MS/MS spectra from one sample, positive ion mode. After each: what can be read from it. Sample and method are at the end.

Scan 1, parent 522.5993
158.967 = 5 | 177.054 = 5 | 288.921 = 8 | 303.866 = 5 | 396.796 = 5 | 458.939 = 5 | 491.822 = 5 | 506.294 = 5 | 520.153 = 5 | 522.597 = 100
Best ion formula, uncertain: C36H76N+. This scan alone may not settle the call. tR 1.0 min.

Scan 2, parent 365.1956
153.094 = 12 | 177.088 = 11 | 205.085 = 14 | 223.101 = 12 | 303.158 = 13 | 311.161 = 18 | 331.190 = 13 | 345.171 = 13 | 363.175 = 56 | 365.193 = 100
Best ion formula, uncertain: C18H30NaO6+. This scan alone may not settle the call. tR 2.9 min.

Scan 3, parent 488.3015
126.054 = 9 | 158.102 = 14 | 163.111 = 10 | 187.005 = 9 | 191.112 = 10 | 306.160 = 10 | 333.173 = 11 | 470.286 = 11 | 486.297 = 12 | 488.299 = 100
Best ion formula, uncertain: C26H43NNaO6+. This scan alone may not settle the call. tR 3.0 min.

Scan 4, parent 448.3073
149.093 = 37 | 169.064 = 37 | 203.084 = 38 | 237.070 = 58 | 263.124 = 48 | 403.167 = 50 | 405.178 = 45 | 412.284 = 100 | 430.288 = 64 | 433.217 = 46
The ion is C26H42NO5+. This scan alone may not settle the call. tR 3.0 min.

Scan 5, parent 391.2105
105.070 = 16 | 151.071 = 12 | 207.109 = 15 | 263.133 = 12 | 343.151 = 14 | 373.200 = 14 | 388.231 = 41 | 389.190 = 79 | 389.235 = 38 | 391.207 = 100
Best ion formula, uncertain: C22H31O6+. This scan alone may not settle the call. Much of the strong signal is not assigned to this ion. tR 3.1 min.

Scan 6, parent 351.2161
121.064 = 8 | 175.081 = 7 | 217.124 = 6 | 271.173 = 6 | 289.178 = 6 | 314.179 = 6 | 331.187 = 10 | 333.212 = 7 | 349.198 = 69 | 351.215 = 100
Best ion formula, uncertain: C20H31O5+. tR 3.1 min.

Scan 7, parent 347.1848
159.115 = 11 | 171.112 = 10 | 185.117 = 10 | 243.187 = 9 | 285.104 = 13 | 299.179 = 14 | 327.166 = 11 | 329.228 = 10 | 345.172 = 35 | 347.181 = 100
Best ion formula, uncertain: C20H27O5+. tR 3.2 min.

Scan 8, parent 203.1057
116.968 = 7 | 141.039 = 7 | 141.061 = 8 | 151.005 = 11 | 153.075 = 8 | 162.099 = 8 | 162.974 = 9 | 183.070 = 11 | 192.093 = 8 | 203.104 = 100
The ion is C11H16NaO2+. This ion alone may not settle the call. tR 3.2 min.

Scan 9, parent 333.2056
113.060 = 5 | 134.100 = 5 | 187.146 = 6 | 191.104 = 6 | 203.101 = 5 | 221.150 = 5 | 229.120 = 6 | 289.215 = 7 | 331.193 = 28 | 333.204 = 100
Best ion formula, uncertain: C20H29O4+. tR 3.7 min.

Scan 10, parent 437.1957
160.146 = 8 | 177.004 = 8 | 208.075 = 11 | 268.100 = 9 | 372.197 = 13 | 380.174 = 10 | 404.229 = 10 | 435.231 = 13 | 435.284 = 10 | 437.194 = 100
Best ion formula, uncertain: C24H30NaO6+. This ion alone may not settle the call. tR 3.7 min.

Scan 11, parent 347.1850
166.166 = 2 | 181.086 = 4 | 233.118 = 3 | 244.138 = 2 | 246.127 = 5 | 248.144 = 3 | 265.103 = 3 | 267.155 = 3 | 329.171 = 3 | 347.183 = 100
Best ion formula, uncertain: C20H27O5+. tR 3.9 min.

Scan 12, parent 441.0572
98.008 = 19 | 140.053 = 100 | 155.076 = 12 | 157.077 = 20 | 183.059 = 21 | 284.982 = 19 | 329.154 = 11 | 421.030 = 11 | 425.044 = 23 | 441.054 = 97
[M+H]+ of C18H12ClF3N4O4; best candidate, uncertain: Delafloxacin, Nc1nc(-n2cc(C(=O)O)c(=O)c3cc(F)c(N4CC(O)C4)c(Cl)c32)c(F)cc1F. (p = 0.58). tR 4.1 min.
Peaks: 441.054 C18H13ClF3N4O4+ (precursor) | 140.053 C4H8F2NO2+
Ranked candidates for C18H12ClF3N4O4 [M+H]+: Delafloxacin, Nc1nc(-n2cc(C(=O)O)c(=O)c3cc(F)c(N4CC(O)C4)c(Cl)c32)c(F)cc1F, p=58% | not listed, p=42%

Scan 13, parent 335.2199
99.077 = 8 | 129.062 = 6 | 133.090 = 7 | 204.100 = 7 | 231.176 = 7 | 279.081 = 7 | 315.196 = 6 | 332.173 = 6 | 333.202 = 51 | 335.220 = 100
Best ion formula, uncertain: C20H31O4+. This scan alone may not settle the call. tR 4.4 min.

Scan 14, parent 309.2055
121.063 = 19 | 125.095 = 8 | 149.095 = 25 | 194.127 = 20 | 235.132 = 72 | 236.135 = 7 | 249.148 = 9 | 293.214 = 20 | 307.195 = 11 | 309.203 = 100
Best ion formula, uncertain: C18H29O4+. (p = 0.58). tR 4.7 min.
Peaks: 309.203 C18H29O4+ (precursor) | 249.148 C15H21O3+ (C3H8O lost) | 235.132 C14H19O3+ (C4H10O lost) | 149.095 C10H13O+ | 125.095 C8H13O+ | 121.063 C8H9O+

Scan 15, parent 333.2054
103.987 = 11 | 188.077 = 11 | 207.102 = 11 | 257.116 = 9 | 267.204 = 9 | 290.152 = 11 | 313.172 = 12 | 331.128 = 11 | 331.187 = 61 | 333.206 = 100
Best ion formula, uncertain: C18H30NaO4+. This scan alone may not settle the call. tR 4.8 min.

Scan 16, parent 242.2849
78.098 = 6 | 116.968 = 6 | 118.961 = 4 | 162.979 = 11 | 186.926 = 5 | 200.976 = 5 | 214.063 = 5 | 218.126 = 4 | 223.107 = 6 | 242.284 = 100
Best ion formula, uncertain: C16H36N+. This scan alone may not settle the call. tR 5.3 min.

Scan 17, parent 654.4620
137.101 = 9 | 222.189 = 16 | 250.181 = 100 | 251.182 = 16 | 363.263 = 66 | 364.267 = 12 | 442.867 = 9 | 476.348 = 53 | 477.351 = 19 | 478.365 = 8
[M+H]+ of C37H59N5O5; probably dragonamide A, C#CCCCCC(C)C(=O)N(C)C(C(=O)N(C)C(C(=O)N(C)C(C(=O)N(C)C(Cc1ccccc1)C(N)=O)C(C)C)C(C)C)C(C)C or a near isomer. Likely class: Carboxylic acids and derivatives. (p = 0.71). tR 5.3 min.
Peaks: 250.181 C15H24NO2+
Ranked candidates for C37H59N5O5 [M+H]+: dragonamide A, C#CCCCCC(C)C(=O)N(C)C(C(=O)N(C)C(C(=O)N(C)C(C(=O)N(C)C(Cc1ccccc1)C(N)=O)C(C)C)C(C)C)C(C)C, p=71% | not listed, p=29%

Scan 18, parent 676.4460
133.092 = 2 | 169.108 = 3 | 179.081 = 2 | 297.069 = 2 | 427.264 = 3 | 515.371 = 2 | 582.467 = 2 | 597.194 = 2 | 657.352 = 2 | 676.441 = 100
Tentatively dragonamide A, C#CCCCCC(C)C(=O)N(C)C(C(=O)N(C)C(C(=O)N(C)C(C(=O)N(C)C(Cc1ccccc1)C(N)=O)C(C)C)C(C)C)C(C)C or a related isomer (C37H59N5O5, [M+Na]+). Likely class: Carboxylic acids and derivatives. This ion alone may not settle the call. (p = 0.65). tR 5.3 min.
Peaks: 676.441 C37H59N5NaO5+ (precursor) | 169.108 C7H13N4O+

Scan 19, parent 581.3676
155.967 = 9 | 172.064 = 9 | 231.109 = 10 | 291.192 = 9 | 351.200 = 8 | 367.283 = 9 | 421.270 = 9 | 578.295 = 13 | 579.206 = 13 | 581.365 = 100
Best ion formula, uncertain: C30H54NaO9+. This ion alone may not settle the call. tR 5.5 min.

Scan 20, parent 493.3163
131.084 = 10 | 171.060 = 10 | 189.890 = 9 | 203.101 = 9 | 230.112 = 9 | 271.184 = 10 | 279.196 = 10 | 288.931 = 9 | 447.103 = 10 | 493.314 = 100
The ion is C26H46NaO7+. This ion alone may not settle the call. tR 5.5 min.

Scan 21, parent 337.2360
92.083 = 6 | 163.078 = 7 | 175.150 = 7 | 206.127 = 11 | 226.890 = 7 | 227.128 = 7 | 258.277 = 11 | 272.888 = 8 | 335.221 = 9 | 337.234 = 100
Best ion formula, uncertain: C20H33O4+. This scan alone may not settle the call. tR 5.6 min.

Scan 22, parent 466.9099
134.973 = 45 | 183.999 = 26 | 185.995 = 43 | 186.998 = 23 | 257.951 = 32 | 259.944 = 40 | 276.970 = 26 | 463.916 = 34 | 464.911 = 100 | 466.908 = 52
Reads as inorganic or metal-containing ion. (p = 0.80). tR 5.9 min.

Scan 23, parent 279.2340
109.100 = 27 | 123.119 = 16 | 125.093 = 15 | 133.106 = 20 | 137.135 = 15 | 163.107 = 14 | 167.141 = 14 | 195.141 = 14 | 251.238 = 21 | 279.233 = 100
Best ion formula, uncertain: C18H31O2+. tR 6.3 min.

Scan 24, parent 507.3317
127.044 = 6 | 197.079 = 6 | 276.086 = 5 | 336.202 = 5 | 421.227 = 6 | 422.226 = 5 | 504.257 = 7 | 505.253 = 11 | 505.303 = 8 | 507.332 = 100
Best ion formula, uncertain: C29H47O7+. This scan alone may not settle the call. tR 6.4 min.

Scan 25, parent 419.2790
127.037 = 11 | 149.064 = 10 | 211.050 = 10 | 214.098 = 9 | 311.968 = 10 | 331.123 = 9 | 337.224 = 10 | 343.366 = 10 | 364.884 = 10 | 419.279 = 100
Best ion formula, uncertain: C23H40NaO5+. This ion alone may not settle the call. tR 6.5 min.

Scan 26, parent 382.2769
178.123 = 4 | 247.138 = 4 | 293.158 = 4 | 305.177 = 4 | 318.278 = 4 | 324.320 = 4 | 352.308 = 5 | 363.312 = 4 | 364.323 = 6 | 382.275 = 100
Best ion formula, uncertain: C20H41NNaO2S+. This ion alone may not settle the call. tR 6.6 min.

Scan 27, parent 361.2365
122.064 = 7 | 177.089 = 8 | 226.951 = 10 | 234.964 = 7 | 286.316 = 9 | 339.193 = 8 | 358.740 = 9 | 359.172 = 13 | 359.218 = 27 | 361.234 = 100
Best ion formula, uncertain: C22H33O4+. This ion alone may not settle the call. tR 6.8 min.

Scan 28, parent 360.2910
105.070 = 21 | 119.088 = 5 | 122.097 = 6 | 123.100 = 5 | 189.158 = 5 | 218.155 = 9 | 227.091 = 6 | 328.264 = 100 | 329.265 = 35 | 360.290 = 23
Tentatively Hermitamide A, CCCCCCCC(CC=CCCC(=O)NCCc1ccccc1)OC or a related isomer (C23H37NO2, [M+H]+). (p = 0.66). tR 6.8 min.
Peaks: 360.290 C23H38NO2+ (precursor) | 328.264 C22H34NO+ (CH4O lost) | 218.155 C14H20NO+ | 122.097 C8H12N+ | 105.070 C8H9+
Ranked candidates for C23H37NO2 [M+H]+: Hermitamide A, CCCCCCCC(CC=CCCC(=O)NCCc1ccccc1)OC, p=66% | not listed, p=34%

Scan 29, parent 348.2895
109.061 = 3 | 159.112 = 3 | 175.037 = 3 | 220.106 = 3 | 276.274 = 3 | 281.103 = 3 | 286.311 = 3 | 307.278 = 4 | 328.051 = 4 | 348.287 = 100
Best ion formula, uncertain: C22H38NO2+. This scan alone may not settle the call. tR 6.9 min.

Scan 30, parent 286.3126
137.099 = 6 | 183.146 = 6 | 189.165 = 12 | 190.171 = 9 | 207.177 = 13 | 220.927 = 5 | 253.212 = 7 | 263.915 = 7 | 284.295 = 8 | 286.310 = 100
Best ion formula, uncertain: C18H40NO+. This scan alone may not settle the call. tR 7.9 min.

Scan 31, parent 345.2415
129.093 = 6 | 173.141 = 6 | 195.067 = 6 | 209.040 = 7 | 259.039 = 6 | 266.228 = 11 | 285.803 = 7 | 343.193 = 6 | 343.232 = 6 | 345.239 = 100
Best ion formula, uncertain: C22H33O3+. This scan alone may not settle the call. tR 8.0 min.

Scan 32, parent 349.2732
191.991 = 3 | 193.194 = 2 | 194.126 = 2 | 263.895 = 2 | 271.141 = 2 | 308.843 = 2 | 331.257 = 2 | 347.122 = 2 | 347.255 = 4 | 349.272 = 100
Best ion formula, uncertain: C22H37O3+. This scan alone may not settle the call. tR 8.3 min.

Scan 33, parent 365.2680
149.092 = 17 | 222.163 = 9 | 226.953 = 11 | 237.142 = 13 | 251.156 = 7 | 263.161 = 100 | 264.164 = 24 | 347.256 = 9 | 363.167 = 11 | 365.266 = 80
Best ion formula, uncertain: C22H37O4+. (p = 0.52). tR 8.3 min.
Peaks: 365.266 C22H37O4+ (precursor) | 347.256 C22H35O3+ (H2O lost) | 263.161 C16H23O3+
Ranked candidates for C22H36O4 [M+H]+: dipropan-2-yl 2-(dicyclohexylmethylidene)propanedioate, CC(C)OC(=O)C(C(=O)OC(C)C)=C(C1CCCCC1)C1CCCCC1, p=5% | dipropyl 2-(dicyclohexylmethylidene)propanedioate, CCCOC(=O)C(C(=O)OCCC)=C(C1CCCCC1)C1CCCCC1, p=5% | not listed, p=90%

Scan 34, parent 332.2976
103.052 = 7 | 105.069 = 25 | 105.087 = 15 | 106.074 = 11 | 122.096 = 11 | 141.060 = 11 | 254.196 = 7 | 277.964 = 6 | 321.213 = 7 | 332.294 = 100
Tentatively phenylethylamide 331, CCCCCCCCCCCCCC(=O)NCCc1ccccc1 or a related isomer (C22H37NO, [M+H]+). tR 8.5 min.

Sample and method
Organism: Cyanobacteria
MS platform: maXis
Study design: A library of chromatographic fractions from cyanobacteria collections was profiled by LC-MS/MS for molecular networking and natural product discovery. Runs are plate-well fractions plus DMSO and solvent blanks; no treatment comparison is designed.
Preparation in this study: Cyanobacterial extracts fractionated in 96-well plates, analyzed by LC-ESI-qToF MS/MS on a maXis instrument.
Method: LC-ESI-qToF MS/MS, maXis
Project: Cyanobacteria
